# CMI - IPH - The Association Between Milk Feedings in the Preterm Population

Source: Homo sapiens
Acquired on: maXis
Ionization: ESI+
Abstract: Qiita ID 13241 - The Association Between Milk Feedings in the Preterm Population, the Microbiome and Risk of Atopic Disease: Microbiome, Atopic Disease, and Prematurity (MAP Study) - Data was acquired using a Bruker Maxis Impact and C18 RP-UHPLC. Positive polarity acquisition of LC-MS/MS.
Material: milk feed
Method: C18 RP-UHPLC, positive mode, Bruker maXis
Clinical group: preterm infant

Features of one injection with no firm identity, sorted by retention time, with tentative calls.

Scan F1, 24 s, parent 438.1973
strong (>30%): 116.0710 [C5H10NO2+] 210.1131 [C11H16NO3+] 215.1381 230.1384 258.1344 [C12H20NO5+] 276.1443 [C12H22NO6+]
medium (5-30%): 86.0972 [C5H12N+] 132.1020 [C6H14NO2+] 164.1073 [C10H14NO+] 212.1283 [C11H18NO3+]
What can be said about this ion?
Tentative composition C18H32NO11+. This scan alone may not settle the call. (p = 0.90).
Chance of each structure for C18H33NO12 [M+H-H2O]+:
CC(C)CC(NCC1(O)OC(CO)C(OC2OC(CO)C(O)C(O)C2O)C1O)C(=O)O 0.08
CC(C)CC(NCC1(O)OCC(O)C(OC2OC(CO)C(O)C(O)C2O)C1O)C(=O)O 0.03
none of these 0.89

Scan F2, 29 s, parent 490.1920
strong (>30%): 264.1229 [C14H18NO4+] 292.1178 [C15H18NO5+] 310.1281
medium (5-30%): 120.0811 [C8H10N+] 132.0811 [C9H10N+] 166.0861 [C9H12NO2+] 178.0861 [C10H12NO2+] 244.0963 293.1207 311.1316
What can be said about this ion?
Ion C21H32NO12+, likely [M+H]+ of C21H31NO12; structure open. (p = 0.99).
Chance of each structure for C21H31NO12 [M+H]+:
O=C(O)C(Cc1ccccc1)NCC1(O)OCC(O)C(OC2OC(CO)C(O)C(O)C2O)C1O 0.24
O=C(O)C(Cc1ccccc1)NCC1(O)OC(CO)C(OC2OC(CO)C(O)C(O)C2O)C1O (in silico) 0.06
none of these 0.70

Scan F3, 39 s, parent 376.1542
strong (>30%): 181.0973 [C9H13N2O2+] 209.0915 216.1230 [C10H18NO4+] 247.1102 293.1499 [C15H21N2O4+ (loss of H5NO2S)]
medium (5-30%): 70.0661 [C4H8N+] 150.0571 150.0907 198.1127 [C10H16NO3+] 341.1708
What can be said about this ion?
[M+H]+ of C15H25N3O6S; a weak lead is Glu-Pro-Met, CSCCC(NC(=O)C1CCCN1C(=O)C(N)CCC(=O)O)C(=O)O or something close to it. (p = 0.65).
Chance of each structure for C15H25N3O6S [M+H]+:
Glu-Pro-Met, CSCCC(NC(=O)C1CCCN1C(=O)C(N)CCC(=O)O)C(=O)O 0.65
none of these 0.35

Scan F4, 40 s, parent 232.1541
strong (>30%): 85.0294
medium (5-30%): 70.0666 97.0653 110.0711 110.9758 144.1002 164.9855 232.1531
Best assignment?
Low-mass fragments fit 110.0711 C5H8N3+, 97.0653 C6H9O+. No confident formula. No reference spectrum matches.

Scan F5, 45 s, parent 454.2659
strong (>30%): 129.1024 [C6H13N2O+] 215.1390 [C10H19N2O3+]
medium (5-30%): 70.0663 [C4H8N+] 84.0820 [C5H10N+] 180.0762 216.1417 240.1355 [C11H18N3O3+] 244.1293 [C10H18N3O4+] 254.1520 454.2672 [precursor]
Best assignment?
Ion C21H36N5O6+, likely [M+H]+ of C21H35N5O6; structure open. This scan alone may not settle the call. (p = 0.92).
Chance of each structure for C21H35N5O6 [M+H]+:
CC(C)C(NC(=O)C1CCCN1C(=O)C(CCCCN)NC(=O)C1CCC(=O)N1)C(=O)O (in silico) 0.20
none of these 0.80

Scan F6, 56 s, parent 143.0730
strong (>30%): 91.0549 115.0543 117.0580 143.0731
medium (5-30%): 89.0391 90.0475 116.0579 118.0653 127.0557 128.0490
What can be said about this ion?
Low-mass fragments fit 115.0543 C9H7+, 91.0549 C7H7+, 89.0391 C7H5+. Commonly read as 91.0549 (benzyl or tropylium), though other structures fit. No confident formula. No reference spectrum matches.

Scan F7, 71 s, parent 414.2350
strong (>30%): 130.0500 [C5H8NO3+] 147.0762 [C5H11N2O3+] 229.1531 244.1284
medium (5-30%): 70.0670 86.0981 116.0718 [C5H10NO2+] 143.1179 [C7H15N2O+] 155.0817 [C7H11N2O2+] 203.1035 [C8H15N2O4+]
Best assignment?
Ion C18H32N5O6+, likely [M+H]+ of C18H31N5O6; structure open. Likely class: Polypeptides. (p = 0.95).
Chance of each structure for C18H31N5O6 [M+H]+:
CC(C)CC(NC(=O)CN)C(=O)N1CCCC1C(=O)NC(CCC(N)=O)C(=O)O (in silico) 0.06
CCC(C)C(NC(=O)CN)C(=O)N1CCCC1C(=O)NC(CCC(N)=O)C(=O)O (in silico) 0.05
none of these 0.89

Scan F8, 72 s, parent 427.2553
strong (>30%): 217.1176 314.1711 [C14H24N3O5+]
medium (5-30%): 70.0664 86.0976 [C5H12N+] 116.0717 [C5H10NO2+] 126.0556 [C6H8NO2+] 183.1490 [C10H19N2O+] 198.0872 [C8H12N3O3+] 211.1436 229.1575
What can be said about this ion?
Ion C20H35N4O6+, likely [M+H]+ of C20H34N4O6; structure open. (p = 0.96).
Chance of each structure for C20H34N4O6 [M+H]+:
CCC(C)C(N)C(=O)N1CCCC1C(=O)N1CCCC1C(=O)NC(C(=O)O)C(C)O (in silico) 0.06
CC(C)CC(N)C(=O)N1CCCC1C(=O)N1CCCC1C(=O)NC(C(=O)O)C(C)O (in silico) 0.05
none of these 0.89

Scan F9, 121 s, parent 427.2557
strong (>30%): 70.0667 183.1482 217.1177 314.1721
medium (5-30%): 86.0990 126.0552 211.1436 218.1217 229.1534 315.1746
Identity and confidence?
The ion is C20H35N4O6+. This scan alone may not settle the call.

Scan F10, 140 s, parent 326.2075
strong (>30%): 70.0659 [C4H8N+] 116.0708 [C5H10NO2+] 183.1487 229.1544 [C11H21N2O3+ (loss of C5H7NO)]
medium (5-30%): 86.0977 [C5H12N+] 110.0713 [C5H8N3+] 211.1432 230.1578
weak (<5%): 71.0698 184.1521
What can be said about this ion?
Tentative composition C16H28N3O4+. This spectrum alone may not be enough to confirm it. (p = 0.61)

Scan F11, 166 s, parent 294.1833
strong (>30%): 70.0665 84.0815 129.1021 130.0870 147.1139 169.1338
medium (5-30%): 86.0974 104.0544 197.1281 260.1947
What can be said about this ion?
Low-mass fragments fit 169.1338 C9H17N2O+, 147.1139 C6H15N2O2+, 130.0870 C6H12NO2+, 84.0815 C5H10N+. Commonly read as 84.0815 (lysine or pipecolate immonium), though other structures fit. No confident formula. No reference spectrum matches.

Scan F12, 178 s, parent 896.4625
strong (>30%): 474.2097 684.3465 685.3494 896.4622 [precursor]
medium (5-30%): 213.1235 [C10H17N2O3+] 346.1508 363.1777 446.2141 475.2114 656.3509
Which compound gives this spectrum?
Tentative composition C42H62N11O11+. (p = 0.56)

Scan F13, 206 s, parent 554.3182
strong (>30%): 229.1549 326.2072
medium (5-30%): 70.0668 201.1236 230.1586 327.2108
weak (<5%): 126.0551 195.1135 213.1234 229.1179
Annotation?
Ion C26H44N5O8+, likely [M+H]+ of C26H43N5O8; structure open.

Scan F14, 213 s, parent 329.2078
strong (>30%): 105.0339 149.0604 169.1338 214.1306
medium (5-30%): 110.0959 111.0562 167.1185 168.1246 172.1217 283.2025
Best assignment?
Mass differences fit CH2O2 to 283.2025. Formula candidates: C16H29N2O5+, score 0.81. If right, neutral C16H28N2O5, [M+H]+. Assuming C16H29N2O5+: fragment formulas: 283.2025 C15H27N2O3+, 169.1338 C9H17N2O+, 167.1185 C9H15N2O+, 149.0604 C9H9O2+, 111.0562 C5H7N2O+, 110.0959 C7H12N+, 105.0339 C7H5O+. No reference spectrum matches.

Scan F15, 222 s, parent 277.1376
strong (>30%): 151.0328 [C7H7N2S+] 195.0586 [C9H11N2OS+ (loss of C6H10)] 277.1364 [precursor]
medium (5-30%): 177.0482 [C9H9N2S+] 196.0612
weak (<5%): 95.0615 152.0351 197.0553
What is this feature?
Ion C15H21N2OS+, likely [M+H]+ of C15H20N2OS; structure open. (p = 0.74).
Chance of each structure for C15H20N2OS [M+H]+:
2-(2-cyclohexylsulfanylbenzimidazol-1-yl)ethanol, OCCn1c(SC2CCCCC2)nc2ccccc21 0.36
none of these 0.64

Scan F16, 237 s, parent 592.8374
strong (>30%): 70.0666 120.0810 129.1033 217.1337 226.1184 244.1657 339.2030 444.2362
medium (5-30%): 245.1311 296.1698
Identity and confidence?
Low-mass fragments fit 120.0810 C8H10N+. Commonly read as 120.0810 (phenylalanine immonium), though other structures fit. No confident formula. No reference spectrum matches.

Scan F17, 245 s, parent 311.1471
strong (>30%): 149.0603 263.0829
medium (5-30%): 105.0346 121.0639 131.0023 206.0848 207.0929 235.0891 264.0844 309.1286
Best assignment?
No confident formula. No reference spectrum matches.

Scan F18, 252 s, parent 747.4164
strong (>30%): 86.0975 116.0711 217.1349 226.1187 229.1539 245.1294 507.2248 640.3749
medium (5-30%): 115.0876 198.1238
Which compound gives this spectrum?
Low-mass fragments fit 116.0711 C5H10NO2+. No confident formula. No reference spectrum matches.

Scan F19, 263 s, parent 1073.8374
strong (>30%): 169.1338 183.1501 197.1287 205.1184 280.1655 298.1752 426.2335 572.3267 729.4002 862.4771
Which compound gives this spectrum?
Low-mass fragments fit 169.1338 C9H17N2O+. No confident formula. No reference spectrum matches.

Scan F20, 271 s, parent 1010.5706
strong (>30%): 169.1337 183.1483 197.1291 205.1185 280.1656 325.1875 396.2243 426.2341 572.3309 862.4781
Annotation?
No confident formula. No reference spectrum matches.

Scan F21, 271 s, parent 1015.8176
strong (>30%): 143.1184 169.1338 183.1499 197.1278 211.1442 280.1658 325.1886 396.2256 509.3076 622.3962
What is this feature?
Low-mass fragments fit 169.1338 C9H17N2O+, 143.1184 C7H15N2O+. No confident formula. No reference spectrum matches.

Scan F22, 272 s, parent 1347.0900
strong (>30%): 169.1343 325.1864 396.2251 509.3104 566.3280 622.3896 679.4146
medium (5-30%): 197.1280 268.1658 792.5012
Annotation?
Low-mass fragments fit 169.1343 C9H17N2O+. No confident formula. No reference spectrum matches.

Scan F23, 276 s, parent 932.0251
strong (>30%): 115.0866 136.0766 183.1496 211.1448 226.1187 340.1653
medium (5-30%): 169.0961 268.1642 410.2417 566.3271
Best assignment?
Low-mass fragments fit 136.0766 C8H10NO+, 115.0866 C5H11N2O+. Commonly read as 136.0766 (tyrosine immonium), though other structures fit. No confident formula. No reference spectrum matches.

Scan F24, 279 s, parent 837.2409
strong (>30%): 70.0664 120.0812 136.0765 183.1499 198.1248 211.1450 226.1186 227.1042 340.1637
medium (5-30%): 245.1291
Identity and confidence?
Low-mass fragments fit 136.0765 C8H10NO+, 120.0812 C8H10N+. Commonly read as 136.0765 (tyrosine immonium), 120.0812 (phenylalanine immonium), though other structures fit. No confident formula. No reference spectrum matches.

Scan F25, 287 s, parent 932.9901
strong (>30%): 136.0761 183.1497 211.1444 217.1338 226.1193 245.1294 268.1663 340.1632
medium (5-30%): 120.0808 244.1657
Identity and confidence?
Low-mass fragments fit 136.0761 C8H10NO+, 120.0808 C8H10N+. Commonly read as 136.0761 (tyrosine immonium), 120.0808 (phenylalanine immonium), though other structures fit. No confident formula. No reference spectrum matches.

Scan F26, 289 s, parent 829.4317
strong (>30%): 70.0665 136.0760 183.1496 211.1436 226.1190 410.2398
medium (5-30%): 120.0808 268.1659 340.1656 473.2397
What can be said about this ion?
Low-mass fragments fit 136.0760 C8H10NO+, 120.0808 C8H10N+. Commonly read as 136.0760 (tyrosine immonium), 120.0808 (phenylalanine immonium), though other structures fit. No confident formula. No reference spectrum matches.

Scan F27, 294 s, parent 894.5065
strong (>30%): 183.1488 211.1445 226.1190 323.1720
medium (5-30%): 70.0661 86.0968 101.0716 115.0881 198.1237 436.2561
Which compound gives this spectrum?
Low-mass fragments fit 101.0716 C4H9N2O+, 86.0968 C5H12N+. Commonly read as 86.0968 (leucine or isoleucine immonium), though other structures fit. No confident formula. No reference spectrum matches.

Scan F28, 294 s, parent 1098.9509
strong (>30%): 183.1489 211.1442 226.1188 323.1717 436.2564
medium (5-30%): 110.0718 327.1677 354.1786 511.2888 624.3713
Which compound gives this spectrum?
Low-mass fragments fit 110.0718 C5H8N3+. Commonly read as 110.0718 (histidine immonium), though other structures fit. No confident formula. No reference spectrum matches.

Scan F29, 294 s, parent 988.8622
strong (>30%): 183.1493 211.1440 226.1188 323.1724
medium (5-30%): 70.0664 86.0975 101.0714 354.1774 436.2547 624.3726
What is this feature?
Low-mass fragments fit 101.0714 C4H9N2O+. No confident formula. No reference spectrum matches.

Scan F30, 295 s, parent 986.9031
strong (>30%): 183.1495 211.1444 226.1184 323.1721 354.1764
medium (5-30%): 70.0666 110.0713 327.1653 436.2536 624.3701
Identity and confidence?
Low-mass fragments fit 110.0713 C5H8N3+. Commonly read as 110.0713 (histidine immonium), though other structures fit. No confident formula. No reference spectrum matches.
